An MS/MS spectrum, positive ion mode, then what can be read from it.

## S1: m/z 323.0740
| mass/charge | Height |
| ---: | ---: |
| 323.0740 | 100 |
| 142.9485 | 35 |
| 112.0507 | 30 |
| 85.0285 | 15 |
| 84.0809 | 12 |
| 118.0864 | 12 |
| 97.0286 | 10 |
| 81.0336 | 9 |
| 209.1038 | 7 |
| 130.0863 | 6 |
By mass alone: 130.0863 C6H12NO2+, 118.0864 C5H12NO2+, 112.0507 C4H6N3O+, 97.0286 C5H5O2+, 85.0285 C4H5O2+, 84.0809 C5H10N+, 81.0336 C5H5O+. Commonly read as 84.0809 (lysine or pipecolate immonium), though other structures fit. No confident formula. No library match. Elutes at 0.3 min.

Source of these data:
Organism or sample type: Homo sapiens
Mass spectrometer: Q Exactive
Study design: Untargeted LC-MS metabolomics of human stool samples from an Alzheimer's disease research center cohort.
Material: stool
Study: U19 Stanford ADRC Samples
Accession: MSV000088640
